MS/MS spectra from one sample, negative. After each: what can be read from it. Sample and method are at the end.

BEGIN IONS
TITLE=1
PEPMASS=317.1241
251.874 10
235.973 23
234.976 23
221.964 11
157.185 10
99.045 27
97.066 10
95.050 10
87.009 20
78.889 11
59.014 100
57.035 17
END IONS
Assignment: Best ion formula, uncertain: C14H21O8-. A better scan would help confirm this. Estimated probability 0.83. The spectrum may be mixed. Retention 29.3 min. Collision energy 30.

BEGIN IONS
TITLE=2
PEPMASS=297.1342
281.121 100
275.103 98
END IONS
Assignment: Best ion formula, uncertain: C15H21O6-. A better scan would help confirm this. The spectrum may be mixed. Retention 29.3 min. Collision energy 30.

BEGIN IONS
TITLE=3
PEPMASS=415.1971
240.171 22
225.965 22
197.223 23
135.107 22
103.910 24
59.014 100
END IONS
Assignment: Composition C20H31O9-; not identified further. A better scan would help confirm this. The spectrum may be mixed. Retention 29.3 min. Collision energy 30.

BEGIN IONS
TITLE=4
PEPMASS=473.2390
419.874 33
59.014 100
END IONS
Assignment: Best ion formula, uncertain: C23H37O10-. A better scan would help confirm this. Estimated probability 0.71. The spectrum may be mixed. Retention 29.3 min. Collision energy 30.

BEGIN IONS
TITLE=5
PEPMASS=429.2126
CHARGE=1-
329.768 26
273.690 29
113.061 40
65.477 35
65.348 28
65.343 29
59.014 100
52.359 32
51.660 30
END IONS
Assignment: Best ion formula, uncertain: C21H33O9-. Much of the strong signal is not assigned to this ion. The spectrum may be mixed. Retention 29.3 min. Collision energy 30.

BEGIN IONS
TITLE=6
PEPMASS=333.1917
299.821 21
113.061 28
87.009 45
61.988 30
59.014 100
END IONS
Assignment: Best ion formula, uncertain: C16H29O7-. A better scan would help confirm this. Estimated probability 0.87. The spectrum may be mixed. Retention 29.3 min. Collision energy 30.

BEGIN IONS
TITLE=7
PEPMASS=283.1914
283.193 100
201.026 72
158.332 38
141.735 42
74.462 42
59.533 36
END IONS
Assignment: Composition C16H27O4-; not identified further. A better scan would help confirm this. The spectrum may be mixed. Retention 29.3 min. Collision energy 30.

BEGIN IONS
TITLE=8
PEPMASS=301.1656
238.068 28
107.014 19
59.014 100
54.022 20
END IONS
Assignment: Best ion formula, uncertain: C15H25O6-. Estimated probability 0.90. The spectrum may be mixed. Retention 29.3 min. Collision energy 30.

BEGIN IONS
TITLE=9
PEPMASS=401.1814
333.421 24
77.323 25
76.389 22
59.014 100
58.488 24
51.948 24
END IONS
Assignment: Best ion formula, uncertain: C19H29O9-. A better scan would help confirm this. Much of the strong signal is not assigned to this ion. The spectrum may be mixed. Retention 29.3 min. Collision energy 30.

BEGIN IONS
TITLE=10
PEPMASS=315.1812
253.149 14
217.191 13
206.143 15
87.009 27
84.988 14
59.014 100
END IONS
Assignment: Best ion formula, uncertain: C16H27O6-. Estimated probability 0.65. The spectrum may be mixed. Retention 29.3 min. Collision energy 30.

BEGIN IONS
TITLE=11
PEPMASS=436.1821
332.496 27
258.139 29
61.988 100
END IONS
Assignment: Best ion formula, uncertain: C18H30NO11-. Another ion of the same compound would help confirm this. Estimated probability 0.57. Retention 29.3 min. Collision energy 30.

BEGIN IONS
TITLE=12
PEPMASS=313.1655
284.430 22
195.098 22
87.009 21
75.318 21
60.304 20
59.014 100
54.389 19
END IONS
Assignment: Best ion formula, uncertain: C16H25O6-. Estimated probability 0.89. The spectrum may be mixed. Retention 29.3 min. Collision energy 30.

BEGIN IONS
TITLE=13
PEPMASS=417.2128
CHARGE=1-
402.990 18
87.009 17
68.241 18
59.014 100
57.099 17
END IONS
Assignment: Best ion formula, uncertain: C20H33O9-. Estimated probability 0.76. Retention 29.3 min. Collision energy 30.

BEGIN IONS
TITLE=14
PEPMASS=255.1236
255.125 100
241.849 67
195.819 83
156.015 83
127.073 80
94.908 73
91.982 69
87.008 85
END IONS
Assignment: Composition C13H19O5-; not identified further. A better scan would help confirm this. The spectrum may be mixed. Retention 29.3 min. Collision energy 30.

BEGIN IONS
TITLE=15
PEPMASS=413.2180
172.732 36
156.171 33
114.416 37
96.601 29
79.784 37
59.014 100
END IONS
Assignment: Best ion formula, uncertain: C21H33O8-. A better scan would help confirm this. Much of the strong signal is not assigned to this ion. The spectrum may be mixed. Retention 29.3 min. Collision energy 30.

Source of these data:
Organism or sample type: Caenorhabditis elegans
Acquired on: Thermo Orbitrap ID-X Tribrid
Study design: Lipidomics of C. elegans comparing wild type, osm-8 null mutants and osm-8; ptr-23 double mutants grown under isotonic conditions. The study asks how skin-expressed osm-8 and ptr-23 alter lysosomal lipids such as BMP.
Sample metadata: time: day 1 adult; material: whole worms (day 1 adults); medium: NGM plates with OP50, 51 mM NaCl; method: negative mode lipidomics, C18; genotype: osm-8(dr170) ptr-23(dr180) double mutant
Project: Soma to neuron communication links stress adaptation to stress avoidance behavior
